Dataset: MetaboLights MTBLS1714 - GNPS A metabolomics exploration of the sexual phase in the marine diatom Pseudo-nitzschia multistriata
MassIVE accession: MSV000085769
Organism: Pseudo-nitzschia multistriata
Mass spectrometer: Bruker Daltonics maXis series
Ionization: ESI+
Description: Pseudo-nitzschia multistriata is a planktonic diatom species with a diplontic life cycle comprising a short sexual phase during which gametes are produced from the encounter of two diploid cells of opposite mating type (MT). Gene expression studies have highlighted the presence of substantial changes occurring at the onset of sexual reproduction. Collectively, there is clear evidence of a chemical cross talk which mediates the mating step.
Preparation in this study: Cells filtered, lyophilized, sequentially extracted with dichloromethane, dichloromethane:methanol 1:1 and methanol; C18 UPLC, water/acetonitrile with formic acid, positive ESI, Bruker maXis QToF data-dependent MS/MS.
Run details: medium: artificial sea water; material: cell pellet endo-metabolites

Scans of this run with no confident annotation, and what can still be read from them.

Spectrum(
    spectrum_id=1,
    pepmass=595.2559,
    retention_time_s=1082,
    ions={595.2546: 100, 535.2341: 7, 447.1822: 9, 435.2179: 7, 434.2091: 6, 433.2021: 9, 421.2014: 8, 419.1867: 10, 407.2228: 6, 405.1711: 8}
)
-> Best ion formula, uncertain: C34H35N4O6+.
Candidates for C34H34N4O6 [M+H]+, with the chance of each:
- COC(=O)CCC1=C(C)c2cc3[nH]c(cc4nc(cc5[nH]c(cc1n2)c(CCC(=O)OC)c5C)C(C=O)=C4C)c(C=O)c3C, p=0.19
- other, p=0.81
Peaks:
- m/z 595.2546 precursor
- m/z 535.2341 C32H31N4O4+ (loss of C2H4O2)
- m/z 434.2091 C25H28N3O4+

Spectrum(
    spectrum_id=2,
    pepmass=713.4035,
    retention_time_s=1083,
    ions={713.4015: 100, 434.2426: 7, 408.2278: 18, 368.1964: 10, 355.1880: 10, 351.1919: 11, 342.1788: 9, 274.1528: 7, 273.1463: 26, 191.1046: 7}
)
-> Likely formula C42H58O8 ([M+Na]+, ion C42H58NaO8+). This scan alone may not settle the call.
Peaks:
- m/z 713.4015 precursor
- m/z 434.2426 C26H35NaO4+•
- m/z 408.2278 C24H33NaO4+•
- m/z 368.1964 C21H29NaO4+•
- m/z 355.1880 C20H28NaO4+
- m/z 273.1463 C15H22NaO3+
- m/z 191.1046 C10H16NaO2+

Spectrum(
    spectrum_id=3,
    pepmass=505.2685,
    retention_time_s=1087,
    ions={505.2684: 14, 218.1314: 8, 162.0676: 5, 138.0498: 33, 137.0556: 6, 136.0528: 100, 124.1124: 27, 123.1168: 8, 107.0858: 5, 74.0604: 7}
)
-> Small ions: 124.1124 C8H14N+, 123.1168 C9H15+, 74.0604 C3H8NO+. No formula scored well. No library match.

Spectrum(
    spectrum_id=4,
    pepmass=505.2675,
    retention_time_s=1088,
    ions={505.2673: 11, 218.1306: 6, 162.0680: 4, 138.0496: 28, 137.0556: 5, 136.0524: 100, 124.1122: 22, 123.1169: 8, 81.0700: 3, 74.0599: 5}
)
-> Small ions: 124.1122 C8H14N+, 123.1169 C9H15+. No formula scored well. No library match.

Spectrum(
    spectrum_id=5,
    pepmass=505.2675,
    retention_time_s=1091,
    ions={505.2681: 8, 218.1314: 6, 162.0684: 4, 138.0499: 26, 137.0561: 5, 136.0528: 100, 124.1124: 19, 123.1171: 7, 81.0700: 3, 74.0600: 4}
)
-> Small ions: 124.1124 C8H14N+, 123.1171 C9H15+. No formula scored well. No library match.

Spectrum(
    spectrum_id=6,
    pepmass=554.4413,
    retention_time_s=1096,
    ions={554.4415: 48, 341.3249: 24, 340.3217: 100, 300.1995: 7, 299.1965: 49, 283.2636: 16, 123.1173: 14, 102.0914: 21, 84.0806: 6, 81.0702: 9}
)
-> Composition C32H60NO6+; not identified further. Class: Fatty Acyls. This scan alone may not settle the call.
Peaks:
- m/z 554.4415 precursor
- m/z 340.3217 C21H42NO2+
- m/z 283.2636 C18H35O2+
- m/z 123.1173 C9H15+
- m/z 102.0914 C5H12NO+
- m/z 84.0806 C5H10N+
- m/z 81.0702 C6H9+

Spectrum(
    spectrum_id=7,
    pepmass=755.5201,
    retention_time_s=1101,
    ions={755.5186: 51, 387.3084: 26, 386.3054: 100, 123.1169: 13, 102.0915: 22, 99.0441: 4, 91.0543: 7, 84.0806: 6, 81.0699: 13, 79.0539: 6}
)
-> Small ions: 123.1169 C9H15+, 102.0915 C5H12NO+, 91.0543 C7H7+, 84.0806 C5H10N+, 81.0699 C6H9+, 79.0539 C6H7+. No formula scored well. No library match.

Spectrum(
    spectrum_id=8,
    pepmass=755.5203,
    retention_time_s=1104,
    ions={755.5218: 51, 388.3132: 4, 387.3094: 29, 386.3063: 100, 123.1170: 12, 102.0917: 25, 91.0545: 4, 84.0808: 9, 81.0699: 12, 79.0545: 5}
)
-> Small ions: 123.1170 C9H15+, 102.0917 C5H12NO+, 84.0808 C5H10N+, 81.0699 C6H9+. No formula scored well. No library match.
